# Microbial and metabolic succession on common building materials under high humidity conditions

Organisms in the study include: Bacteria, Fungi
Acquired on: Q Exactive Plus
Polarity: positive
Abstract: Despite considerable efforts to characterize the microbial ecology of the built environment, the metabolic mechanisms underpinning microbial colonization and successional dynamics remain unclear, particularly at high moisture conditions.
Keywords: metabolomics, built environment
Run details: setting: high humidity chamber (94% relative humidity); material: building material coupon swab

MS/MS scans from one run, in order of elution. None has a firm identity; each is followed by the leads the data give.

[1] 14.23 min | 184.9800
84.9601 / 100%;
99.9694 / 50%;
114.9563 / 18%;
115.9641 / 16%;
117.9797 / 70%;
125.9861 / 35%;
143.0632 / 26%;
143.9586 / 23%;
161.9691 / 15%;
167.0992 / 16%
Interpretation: Likely inorganic or metal-containing ion. Confidence 0.80.

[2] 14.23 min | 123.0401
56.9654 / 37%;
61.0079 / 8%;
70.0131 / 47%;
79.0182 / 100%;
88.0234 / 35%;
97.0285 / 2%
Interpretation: Likely magnesium adduct ion: MgC4H7N2O+. Confidence 0.75.

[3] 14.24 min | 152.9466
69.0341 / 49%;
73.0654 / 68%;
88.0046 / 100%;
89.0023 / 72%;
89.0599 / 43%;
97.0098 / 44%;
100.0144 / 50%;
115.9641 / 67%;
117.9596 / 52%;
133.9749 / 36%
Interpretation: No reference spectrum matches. No confident formula.

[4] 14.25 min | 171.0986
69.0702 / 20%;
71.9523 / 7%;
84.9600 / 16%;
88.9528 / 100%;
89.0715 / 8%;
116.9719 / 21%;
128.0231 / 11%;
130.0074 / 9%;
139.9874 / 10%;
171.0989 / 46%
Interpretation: Composition C7H16NaO3+; not identified further. This ion alone may not settle the call. Much of the strong signal is not assigned to this ion.

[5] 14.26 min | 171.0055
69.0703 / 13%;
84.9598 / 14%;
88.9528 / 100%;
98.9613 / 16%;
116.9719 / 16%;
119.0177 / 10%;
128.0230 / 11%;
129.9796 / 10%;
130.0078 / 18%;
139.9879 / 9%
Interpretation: Best ion formula, uncertain: C8H4NaO3+. This ion alone may not settle the call. Much of the strong signal is not assigned to this ion.

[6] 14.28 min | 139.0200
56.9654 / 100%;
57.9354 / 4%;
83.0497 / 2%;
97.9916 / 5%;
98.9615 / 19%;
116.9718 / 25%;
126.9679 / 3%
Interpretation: Likely inorganic or metal-containing ion. Confidence 0.80.

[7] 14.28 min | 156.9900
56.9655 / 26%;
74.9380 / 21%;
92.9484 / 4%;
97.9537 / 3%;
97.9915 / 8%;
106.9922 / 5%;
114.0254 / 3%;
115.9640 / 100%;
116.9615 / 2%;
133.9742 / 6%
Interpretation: Likely inorganic or metal-containing ion. Confidence 0.80.

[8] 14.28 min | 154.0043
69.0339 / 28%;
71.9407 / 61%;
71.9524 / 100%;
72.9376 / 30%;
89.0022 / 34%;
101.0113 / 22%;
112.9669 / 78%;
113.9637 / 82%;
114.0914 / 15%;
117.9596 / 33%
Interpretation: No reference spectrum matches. No confident formula.

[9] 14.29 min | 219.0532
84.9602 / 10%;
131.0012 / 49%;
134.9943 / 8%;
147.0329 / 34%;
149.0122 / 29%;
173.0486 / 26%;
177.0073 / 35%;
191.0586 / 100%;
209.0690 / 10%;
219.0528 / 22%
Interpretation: Likely calcium adduct ion: CaC7H15O5+. Confidence 0.91.

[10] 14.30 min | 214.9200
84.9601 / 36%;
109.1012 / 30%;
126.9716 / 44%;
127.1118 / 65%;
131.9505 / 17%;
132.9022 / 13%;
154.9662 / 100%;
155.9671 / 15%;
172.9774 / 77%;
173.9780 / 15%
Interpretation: Likely inorganic or metal-containing ion. Confidence 0.80.

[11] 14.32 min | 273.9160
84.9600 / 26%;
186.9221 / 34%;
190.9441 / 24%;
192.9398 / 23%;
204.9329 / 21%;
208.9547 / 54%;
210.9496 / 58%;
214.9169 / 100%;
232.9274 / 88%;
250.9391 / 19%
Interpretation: Likely inorganic or metal-containing ion. Confidence 0.80.

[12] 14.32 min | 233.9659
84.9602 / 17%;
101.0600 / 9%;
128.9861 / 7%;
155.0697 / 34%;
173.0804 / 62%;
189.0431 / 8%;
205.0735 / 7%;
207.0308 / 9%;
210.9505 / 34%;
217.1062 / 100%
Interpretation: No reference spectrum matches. No confident formula.

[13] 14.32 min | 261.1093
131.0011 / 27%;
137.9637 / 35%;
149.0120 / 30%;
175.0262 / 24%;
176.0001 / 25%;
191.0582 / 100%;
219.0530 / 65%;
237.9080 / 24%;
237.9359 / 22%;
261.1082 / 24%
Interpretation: Composition C13H18NaO4+; not identified further. This ion alone may not settle the call. Much of the strong signal is not assigned to this ion.

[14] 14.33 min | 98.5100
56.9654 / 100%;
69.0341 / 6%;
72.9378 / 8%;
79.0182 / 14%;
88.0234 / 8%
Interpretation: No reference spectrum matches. No confident formula.

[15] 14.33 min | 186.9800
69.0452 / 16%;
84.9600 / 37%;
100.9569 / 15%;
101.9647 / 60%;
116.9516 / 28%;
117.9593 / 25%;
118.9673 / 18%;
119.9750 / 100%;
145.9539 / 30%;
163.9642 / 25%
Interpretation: Likely inorganic or metal-containing ion. Confidence 0.80.

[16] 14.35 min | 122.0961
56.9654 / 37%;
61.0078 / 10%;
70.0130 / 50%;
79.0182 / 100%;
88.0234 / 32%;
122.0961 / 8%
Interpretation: Best ion formula, uncertain: C8H12N+. The call may need more than this one scan. Much of the strong signal is not assigned to this ion.

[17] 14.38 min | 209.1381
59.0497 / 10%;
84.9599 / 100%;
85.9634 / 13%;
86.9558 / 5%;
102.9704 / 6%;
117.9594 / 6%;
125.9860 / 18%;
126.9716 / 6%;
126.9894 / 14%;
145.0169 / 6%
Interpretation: Composition C9H21O5+; not identified further. Much of the strong signal is not assigned to this ion.

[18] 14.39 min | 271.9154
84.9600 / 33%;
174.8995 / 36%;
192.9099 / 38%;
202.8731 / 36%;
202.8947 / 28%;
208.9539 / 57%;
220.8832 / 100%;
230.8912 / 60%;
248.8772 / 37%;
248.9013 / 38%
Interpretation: Likely inorganic or metal-containing ion. Confidence 0.80.

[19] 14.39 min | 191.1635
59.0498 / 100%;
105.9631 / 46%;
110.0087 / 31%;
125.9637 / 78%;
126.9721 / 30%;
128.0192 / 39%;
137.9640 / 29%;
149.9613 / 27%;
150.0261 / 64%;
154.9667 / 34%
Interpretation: Composition C10H23O3+; not identified further. A better scan would help confirm this. Much of the strong signal is not assigned to this ion.

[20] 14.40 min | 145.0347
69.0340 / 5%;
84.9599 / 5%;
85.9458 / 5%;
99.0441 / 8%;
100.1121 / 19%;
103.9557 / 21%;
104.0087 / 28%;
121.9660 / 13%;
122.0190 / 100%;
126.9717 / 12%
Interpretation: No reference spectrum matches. No confident formula.

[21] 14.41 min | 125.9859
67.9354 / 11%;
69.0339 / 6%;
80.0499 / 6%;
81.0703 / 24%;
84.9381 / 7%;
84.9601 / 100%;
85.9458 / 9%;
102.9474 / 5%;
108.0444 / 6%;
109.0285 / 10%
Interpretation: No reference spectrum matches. No confident formula.

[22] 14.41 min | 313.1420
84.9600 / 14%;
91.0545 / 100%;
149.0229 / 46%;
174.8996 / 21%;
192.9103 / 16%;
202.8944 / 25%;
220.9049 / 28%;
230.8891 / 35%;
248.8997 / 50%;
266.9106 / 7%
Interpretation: Tentatively Benzyl butyl phthalate, CCCCOC(=O)c1ccccc1C(=O)OCc1ccccc1 or a related isomer (C19H20O4, [M+H]+). Much of the strong signal is not assigned to this ion.

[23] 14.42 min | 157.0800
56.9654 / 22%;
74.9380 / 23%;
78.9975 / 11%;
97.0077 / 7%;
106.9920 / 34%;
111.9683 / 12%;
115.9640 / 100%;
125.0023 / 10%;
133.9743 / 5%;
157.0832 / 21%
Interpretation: Likely inorganic or metal-containing ion. A better scan would help confirm this. Confidence 0.77.

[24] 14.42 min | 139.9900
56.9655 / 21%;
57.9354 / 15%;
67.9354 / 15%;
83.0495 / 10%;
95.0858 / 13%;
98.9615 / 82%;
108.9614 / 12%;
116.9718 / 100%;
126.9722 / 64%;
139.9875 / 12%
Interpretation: Likely inorganic or metal-containing ion. A better scan would help confirm this. Confidence 0.78.

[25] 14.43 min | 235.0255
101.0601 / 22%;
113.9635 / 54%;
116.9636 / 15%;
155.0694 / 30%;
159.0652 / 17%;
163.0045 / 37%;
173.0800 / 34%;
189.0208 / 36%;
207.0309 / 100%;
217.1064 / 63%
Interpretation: Likely iron adduct ion: FeC7H15O5+. Confidence 0.90.

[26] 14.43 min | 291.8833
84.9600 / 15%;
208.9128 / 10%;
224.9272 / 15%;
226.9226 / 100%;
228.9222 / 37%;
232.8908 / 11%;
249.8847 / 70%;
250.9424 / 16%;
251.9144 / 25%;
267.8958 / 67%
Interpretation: Likely inorganic or metal-containing ion. Confidence 0.80.

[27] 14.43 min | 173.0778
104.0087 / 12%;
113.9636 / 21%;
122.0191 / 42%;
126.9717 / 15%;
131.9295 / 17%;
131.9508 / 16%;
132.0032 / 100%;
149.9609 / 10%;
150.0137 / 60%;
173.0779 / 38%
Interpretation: Composition C6H14NaO4+; not identified further. This ion alone may not settle the call. Much of the strong signal is not assigned to this ion.

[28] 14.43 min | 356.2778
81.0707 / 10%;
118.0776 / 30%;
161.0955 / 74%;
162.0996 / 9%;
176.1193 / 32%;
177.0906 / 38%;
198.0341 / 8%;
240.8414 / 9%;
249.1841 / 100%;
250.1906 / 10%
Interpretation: C20H38NO4+; most likely C20H34O4 as [M+NH4]+. No structure assigned. Confidence 0.76.
Candidates for C20H34O4 [M+NH4]+, with the chance of each: 1,4-bis(2-tert-butylperoxypropan-2-yl)benzene, CC(C)(C)OOC(C)(C)c1ccc(C(C)(C)OOC(C)(C)C)cc1 0.51; other 0.49

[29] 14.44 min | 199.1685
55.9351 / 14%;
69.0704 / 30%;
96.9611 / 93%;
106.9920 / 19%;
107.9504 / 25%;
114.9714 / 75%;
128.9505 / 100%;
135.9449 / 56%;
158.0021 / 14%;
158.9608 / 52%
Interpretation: Best ion formula, uncertain: C12H23O2+. Much of the strong signal is not assigned to this ion.

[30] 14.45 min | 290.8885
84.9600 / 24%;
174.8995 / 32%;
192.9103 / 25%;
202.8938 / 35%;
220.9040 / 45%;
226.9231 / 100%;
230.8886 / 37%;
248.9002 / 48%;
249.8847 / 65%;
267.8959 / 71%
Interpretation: Likely inorganic or metal-containing ion. Confidence 0.80.

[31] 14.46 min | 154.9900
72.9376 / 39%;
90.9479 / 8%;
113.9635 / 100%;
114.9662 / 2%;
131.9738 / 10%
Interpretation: Likely inorganic or metal-containing ion. Confidence 0.80.

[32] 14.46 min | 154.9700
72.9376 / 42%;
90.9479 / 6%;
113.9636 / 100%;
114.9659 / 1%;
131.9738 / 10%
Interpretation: Likely inorganic or metal-containing ion. Confidence 0.80.

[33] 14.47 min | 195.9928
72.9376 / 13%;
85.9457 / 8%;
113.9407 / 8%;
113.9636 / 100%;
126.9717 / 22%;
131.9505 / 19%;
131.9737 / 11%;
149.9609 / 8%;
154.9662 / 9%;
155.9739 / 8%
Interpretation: Likely inorganic or metal-containing ion. Confidence 0.80.

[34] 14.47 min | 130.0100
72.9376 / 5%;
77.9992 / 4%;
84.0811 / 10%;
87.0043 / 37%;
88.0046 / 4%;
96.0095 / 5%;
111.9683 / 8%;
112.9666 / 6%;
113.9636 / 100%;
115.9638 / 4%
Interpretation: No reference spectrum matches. No confident formula. Losses from the precursor: HNCO to 87.0043.
